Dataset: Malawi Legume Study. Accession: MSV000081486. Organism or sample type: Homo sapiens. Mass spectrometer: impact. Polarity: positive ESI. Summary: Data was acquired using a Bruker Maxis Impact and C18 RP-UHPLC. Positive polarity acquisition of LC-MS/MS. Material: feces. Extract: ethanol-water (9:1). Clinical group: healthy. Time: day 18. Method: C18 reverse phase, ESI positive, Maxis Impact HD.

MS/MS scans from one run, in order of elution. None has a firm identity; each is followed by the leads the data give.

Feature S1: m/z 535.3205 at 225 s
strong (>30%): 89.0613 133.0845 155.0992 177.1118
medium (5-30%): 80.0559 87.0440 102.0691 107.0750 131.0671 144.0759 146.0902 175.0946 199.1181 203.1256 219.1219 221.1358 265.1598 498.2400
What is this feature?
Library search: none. No confident formula. By mass alone: 87.0440 C4H7O2+.

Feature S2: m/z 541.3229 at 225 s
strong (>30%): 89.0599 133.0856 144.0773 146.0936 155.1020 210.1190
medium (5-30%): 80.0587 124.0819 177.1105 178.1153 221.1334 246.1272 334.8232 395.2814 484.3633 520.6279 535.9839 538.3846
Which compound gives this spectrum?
Ion formula probably C25H49O12+.

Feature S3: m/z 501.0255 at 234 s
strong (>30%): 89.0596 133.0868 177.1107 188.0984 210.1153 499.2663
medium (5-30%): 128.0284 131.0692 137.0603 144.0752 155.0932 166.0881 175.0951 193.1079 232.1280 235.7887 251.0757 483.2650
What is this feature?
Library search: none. No confident formula. By mass alone: 166.0881 C9H12NO2+, 89.0596 C4H9O2+. Possible markers: 89.0596 (polyethylene glycol unit).

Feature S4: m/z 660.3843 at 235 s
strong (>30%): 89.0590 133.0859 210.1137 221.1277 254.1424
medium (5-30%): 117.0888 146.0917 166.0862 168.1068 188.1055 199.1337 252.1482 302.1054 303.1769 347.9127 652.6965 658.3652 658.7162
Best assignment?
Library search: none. No confident formula. By mass alone: 146.0917 C5H12N3O2+, 89.0590 C4H9O2+. Possible markers: 89.0590 (polyethylene glycol unit).

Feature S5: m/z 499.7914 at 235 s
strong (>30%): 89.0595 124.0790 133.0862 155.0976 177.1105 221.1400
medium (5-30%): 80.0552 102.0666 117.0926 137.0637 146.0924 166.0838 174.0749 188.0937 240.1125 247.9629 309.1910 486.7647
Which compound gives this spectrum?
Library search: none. No confident formula. By mass alone: 117.0926 C6H13O2+, 89.0595 C4H9O2+. Possible markers: 89.0595 (polyethylene glycol unit).

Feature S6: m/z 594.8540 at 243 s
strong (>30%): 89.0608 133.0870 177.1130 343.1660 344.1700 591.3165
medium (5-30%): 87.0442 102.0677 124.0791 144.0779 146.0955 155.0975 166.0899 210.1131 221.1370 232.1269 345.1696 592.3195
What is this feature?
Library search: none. No confident formula. By mass alone: 133.0870 C6H13O3+, 89.0608 C4H9O2+, 87.0442 C4H7O2+. Possible markers: 133.0870 (polyethylene glycol unit), 89.0608 (polyethylene glycol unit).

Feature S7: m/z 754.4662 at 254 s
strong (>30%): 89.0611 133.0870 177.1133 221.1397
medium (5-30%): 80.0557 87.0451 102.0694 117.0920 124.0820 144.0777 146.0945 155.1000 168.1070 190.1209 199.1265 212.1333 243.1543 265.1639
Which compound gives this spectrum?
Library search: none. No confident formula. By mass alone: 133.0870 C6H13O3+, 117.0920 C6H13O2+, 89.0611 C4H9O2+, 87.0451 C4H7O2+. Possible markers: 133.0870 (polyethylene glycol unit), 89.0611 (polyethylene glycol unit).

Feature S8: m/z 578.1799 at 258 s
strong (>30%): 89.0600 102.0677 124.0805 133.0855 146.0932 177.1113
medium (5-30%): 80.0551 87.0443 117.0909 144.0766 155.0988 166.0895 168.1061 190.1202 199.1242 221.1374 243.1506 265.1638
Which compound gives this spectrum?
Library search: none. No confident formula. By mass alone: 144.0766 C5H10N3O2+, 89.0600 C4H9O2+, 87.0443 C4H7O2+. Possible markers: 89.0600 (polyethylene glycol unit).

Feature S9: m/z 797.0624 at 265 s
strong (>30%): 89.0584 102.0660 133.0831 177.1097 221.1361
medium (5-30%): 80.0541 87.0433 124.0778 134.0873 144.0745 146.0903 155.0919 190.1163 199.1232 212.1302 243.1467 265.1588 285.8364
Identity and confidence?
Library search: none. No confident formula. By mass alone: 87.0433 C4H7O2+.

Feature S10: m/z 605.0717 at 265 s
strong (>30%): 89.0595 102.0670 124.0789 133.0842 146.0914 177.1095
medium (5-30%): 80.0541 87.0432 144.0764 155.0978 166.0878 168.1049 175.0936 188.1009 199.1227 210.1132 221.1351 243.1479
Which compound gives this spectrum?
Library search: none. No confident formula. By mass alone: 144.0764 C5H10N3O2+, 89.0595 C4H9O2+, 87.0432 C4H7O2+. Possible markers: 89.0595 (polyethylene glycol unit).

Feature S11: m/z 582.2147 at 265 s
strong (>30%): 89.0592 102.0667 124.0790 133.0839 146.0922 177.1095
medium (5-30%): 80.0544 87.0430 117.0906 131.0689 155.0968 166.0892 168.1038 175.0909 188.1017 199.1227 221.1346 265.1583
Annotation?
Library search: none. No confident formula. By mass alone: 146.0922 C5H12N3O2+, 89.0592 C4H9O2+. Possible markers: 89.0592 (polyethylene glycol unit).

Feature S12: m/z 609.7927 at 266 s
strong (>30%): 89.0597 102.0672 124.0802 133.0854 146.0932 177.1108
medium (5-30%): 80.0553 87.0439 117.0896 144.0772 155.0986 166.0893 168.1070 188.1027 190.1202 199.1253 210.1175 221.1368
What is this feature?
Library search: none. No confident formula. By mass alone: 89.0597 C4H9O2+, 87.0439 C4H7O2+. Possible markers: 89.0597 (polyethylene glycol unit).

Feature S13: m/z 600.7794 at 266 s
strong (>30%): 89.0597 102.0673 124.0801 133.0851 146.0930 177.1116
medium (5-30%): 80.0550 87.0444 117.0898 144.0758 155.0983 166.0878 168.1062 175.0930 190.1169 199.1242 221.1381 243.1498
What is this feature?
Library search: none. No confident formula. By mass alone: 89.0597 C4H9O2+, 87.0444 C4H7O2+. Possible markers: 89.0597 (polyethylene glycol unit).
